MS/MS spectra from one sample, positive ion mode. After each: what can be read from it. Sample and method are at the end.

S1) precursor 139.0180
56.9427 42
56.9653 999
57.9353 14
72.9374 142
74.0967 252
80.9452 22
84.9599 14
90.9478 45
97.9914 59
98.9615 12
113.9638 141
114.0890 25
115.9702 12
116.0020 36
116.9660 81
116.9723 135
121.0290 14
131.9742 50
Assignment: Likely inorganic or metal-containing ion. Elutes at 9.9 min.

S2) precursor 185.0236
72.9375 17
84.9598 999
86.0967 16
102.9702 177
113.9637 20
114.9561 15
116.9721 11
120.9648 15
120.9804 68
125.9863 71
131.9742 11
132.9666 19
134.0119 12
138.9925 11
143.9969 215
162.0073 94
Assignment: Reads as calcium adduct ion (CaC5H9N2O3+). Elutes at 9.9 min.

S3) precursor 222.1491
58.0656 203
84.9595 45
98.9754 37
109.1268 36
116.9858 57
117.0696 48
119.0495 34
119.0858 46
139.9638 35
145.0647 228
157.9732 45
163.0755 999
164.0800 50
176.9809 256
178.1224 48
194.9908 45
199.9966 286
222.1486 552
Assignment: Best ion formula, uncertain: C13H20NO2+. Elutes at 9.9 min.
Assigned peaks: 58.0656: C3H8N+; 117.0696: C9H9+; 119.0858: C9H11+; 145.0647: C10H9O+ (loss of C3H11NO); 163.0755: C10H11O2+ (loss of C3H9N); 178.1224: C11H16NO+ (loss of C2H4O); 222.1486: precursor

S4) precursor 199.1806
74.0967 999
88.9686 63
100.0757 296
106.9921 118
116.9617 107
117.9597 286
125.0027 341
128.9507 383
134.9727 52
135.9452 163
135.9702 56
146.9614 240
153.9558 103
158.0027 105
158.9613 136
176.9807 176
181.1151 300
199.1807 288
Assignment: Best ion formula, uncertain: C11H23N2O+. Much of the strong signal is not assigned to this ion. Elutes at 10.0 min.

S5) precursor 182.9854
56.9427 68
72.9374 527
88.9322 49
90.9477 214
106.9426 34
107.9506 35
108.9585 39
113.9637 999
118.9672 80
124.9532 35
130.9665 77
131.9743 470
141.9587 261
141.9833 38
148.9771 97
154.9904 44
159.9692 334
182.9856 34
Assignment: Likely inorganic or metal-containing ion. Elutes at 10.0 min.

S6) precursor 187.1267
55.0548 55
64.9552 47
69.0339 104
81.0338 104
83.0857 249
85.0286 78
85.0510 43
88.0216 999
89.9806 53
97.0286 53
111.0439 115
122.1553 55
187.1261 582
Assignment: [M+H]+ of C9H18N2S, probably 3-cyclohexyl-1,1-dimethylthiourea, CN(C)C(=S)NC1CCCCC1. A better scan would help confirm this. Elutes at 10.0 min.
Structure candidates for C9H18N2S [M+H]+, most likely first: 0.73 3-cyclohexyl-1,1-dimethylthiourea, CN(C)C(=S)NC1CCCCC1; 0.27 not listed
Assigned peaks: 55.0548: C4H7+; 83.0857: C6H11+ (piece *C1CCCCC1); 88.0216: C3H6NS+ (loss of C6H13N); 187.1261: precursor

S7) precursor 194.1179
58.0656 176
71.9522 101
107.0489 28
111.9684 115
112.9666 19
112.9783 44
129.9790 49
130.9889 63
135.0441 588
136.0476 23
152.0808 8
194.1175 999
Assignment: [M]+ of C11H16NO2; a weak lead is (4-carboxyphenyl)methyl-trimethylazanium, C[N+](C)(C)Cc1ccc(C(=O)O)cc1 or something close to it. Elutes at 10.1 min.
Structure candidates for C11H16NO2 [M]+, most likely first: 0.30 (4-carboxyphenyl)methyl-trimethylazanium, C[N+](C)(C)Cc1ccc(C(=O)O)cc1; 0.03 (3-carboxyphenyl)methyl-trimethylazanium, C[N+](C)(C)Cc1cccc(C(=O)O)c1; 0.67 not listed
Assigned peaks: 58.0656: C3H8N+; 107.0489: C7H7O+ (loss of C4H9NO); 135.0441: C8H7O2+ (loss of C3H9N); 194.1175: precursor

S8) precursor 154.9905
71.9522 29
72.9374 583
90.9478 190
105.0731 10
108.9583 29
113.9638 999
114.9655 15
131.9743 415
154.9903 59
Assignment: Likely inorganic or metal-containing ion. Elutes at 10.1 min.

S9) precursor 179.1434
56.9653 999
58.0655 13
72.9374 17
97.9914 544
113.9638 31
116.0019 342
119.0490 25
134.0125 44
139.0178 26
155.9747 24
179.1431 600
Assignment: Best ion formula, uncertain: C12H19O+. The call may need more than this one scan. Much of the strong signal is not assigned to this ion. Elutes at 10.1 min.

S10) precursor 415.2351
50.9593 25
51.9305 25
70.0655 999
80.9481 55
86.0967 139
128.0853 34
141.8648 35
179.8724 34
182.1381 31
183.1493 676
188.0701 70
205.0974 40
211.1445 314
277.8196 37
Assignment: [M+H]+ of C22H30N4O4; a weak lead is CCC(C)C(NC(=O)C1CCCN1)C(=O)NC(Cc1c[nH]c2ccccc12)C(=O)O or something close to it. Elutes at 10.1 min.
Structure candidates for C22H30N4O4 [M+H]+, most likely first: 0.23 CC(C)CC(NC(=O)C1CCCN1)C(=O)NC(Cc1c[nH]c2ccccc12)C(=O)O; 0.10 CCC(C)C(NC(=O)C1CCCN1)C(=O)NC(Cc1c[nH]c2ccccc12)C(=O)O; 0.67 not listed
Assigned peaks: 70.0655: C4H8N+; 86.0967: C5H12N+; 183.1493: C10H19N2O+; 188.0701: C11H10NO2+; 211.1445: C11H19N2O2+

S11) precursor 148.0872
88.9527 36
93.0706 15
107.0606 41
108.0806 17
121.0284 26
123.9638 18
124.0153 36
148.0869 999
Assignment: Best ion formula, uncertain: C8H10N3+. Elutes at 10.2 min.

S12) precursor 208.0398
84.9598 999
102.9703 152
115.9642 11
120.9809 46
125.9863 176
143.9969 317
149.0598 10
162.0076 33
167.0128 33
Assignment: Reads as calcium adduct ion (CaC7H10N3O2+). Elutes at 10.2 min.

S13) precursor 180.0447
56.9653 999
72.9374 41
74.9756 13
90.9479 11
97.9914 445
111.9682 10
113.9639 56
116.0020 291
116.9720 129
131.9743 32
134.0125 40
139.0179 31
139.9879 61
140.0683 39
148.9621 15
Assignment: Reads as calcium adduct ion (CaC6H10N3O+). Elutes at 10.2 min.

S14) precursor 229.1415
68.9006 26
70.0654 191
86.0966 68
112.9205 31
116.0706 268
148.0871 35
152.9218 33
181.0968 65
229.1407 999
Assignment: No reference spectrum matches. No formula scored well. Fragments with one fitting formula: 148.0871 C8H10N3+, 86.0966 C5H12N+, 70.0654 C4H8N+. Elutes at 10.2 min.

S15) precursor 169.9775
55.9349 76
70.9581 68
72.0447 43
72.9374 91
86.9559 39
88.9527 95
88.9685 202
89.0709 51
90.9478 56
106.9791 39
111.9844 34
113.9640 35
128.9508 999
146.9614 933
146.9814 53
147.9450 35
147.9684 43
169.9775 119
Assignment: Likely inorganic or metal-containing ion. Elutes at 10.2 min.

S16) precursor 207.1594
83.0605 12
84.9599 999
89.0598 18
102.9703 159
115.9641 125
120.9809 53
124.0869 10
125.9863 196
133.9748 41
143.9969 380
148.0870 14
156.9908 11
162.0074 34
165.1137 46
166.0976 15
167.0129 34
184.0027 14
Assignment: Best ion formula, uncertain: C10H23O4+. The call may need more than this one scan. Much of the strong signal is not assigned to this ion. Elutes at 10.2 min.

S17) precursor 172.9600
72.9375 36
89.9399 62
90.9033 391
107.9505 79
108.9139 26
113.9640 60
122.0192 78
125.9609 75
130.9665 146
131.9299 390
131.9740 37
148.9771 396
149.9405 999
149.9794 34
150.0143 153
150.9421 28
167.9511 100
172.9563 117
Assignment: Likely inorganic or metal-containing ion. Elutes at 10.3 min.

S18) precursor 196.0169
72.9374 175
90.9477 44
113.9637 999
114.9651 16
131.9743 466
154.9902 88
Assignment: Likely inorganic or metal-containing ion. Elutes at 10.3 min.

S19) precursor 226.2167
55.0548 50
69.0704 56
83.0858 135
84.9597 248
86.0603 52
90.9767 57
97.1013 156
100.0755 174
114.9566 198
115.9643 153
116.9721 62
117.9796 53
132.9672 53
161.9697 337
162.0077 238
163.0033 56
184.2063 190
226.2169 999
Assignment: Best ion formula, uncertain: C14H28NO+. The call may need more than this one scan. Elutes at 10.3 min.

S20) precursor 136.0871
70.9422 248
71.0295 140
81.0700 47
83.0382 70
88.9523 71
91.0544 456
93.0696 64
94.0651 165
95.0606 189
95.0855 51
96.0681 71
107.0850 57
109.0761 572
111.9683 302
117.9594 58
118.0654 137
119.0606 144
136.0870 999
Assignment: The ion is C7H10N3+. Elutes at 10.3 min.

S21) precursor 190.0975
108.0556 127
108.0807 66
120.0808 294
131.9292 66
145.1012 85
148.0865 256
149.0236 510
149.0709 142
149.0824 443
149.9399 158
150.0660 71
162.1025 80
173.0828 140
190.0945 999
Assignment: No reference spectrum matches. No formula scored well. Losses from the precursor: CO to 162.1025, C2H2O to 148.0865. Fragments with one fitting formula: 162.1025 C9H12N3+, 149.0824 C7H9N4+, 148.0865 C8H10N3+, 145.1012 C11H13+, 120.0808 C8H10N+, 108.0807 C7H10N+, 108.0556 C5H6N3+. Elutes at 10.3 min.

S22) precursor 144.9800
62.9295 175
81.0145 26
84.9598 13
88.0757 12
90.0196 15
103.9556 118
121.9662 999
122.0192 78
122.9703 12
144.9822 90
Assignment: Likely inorganic or metal-containing ion. Elutes at 10.3 min.

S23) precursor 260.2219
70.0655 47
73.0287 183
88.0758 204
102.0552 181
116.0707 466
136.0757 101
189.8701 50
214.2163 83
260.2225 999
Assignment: [M+H]+ of C14H29NO3; a weak lead is CCCCCCCCCCNC(C(=O)O)C(C)O or something close to it. Elutes at 10.3 min.
Structure candidates for C14H29NO3 [M+H]+, most likely first: 0.19 CCCCCCCCCCNC(C(=O)O)C(C)O; 0.04 CCCCCCCCC(C)NC(C(=O)O)C(C)O; 0.77 not listed
Assigned peaks: 70.0655: C4H8N+; 73.0287: C3H5O2+; 88.0758: C4H10NO+; 102.0552: C4H8NO2+; 116.0707: C5H10NO2+; 214.2163: C13H28NO+ (loss of CH2O2); 260.2225: precursor

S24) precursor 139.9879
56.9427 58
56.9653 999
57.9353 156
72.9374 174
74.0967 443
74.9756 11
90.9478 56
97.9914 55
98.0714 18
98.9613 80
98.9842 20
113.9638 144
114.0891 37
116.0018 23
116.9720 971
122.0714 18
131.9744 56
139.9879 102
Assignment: Likely inorganic or metal-containing ion. Elutes at 10.3 min.

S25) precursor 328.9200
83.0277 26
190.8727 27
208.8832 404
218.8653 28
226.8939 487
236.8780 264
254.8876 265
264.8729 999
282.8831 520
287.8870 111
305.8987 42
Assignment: Likely inorganic or metal-containing ion. Elutes at 10.3 min.

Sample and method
MS platform: Q Exactive
Run type: blank
Method: C18 RP-UHPLC positive, Q Exactive
Study: cheese cultures - Jan 2018
Keywords: cheese, bacteria, fungi, untargeted
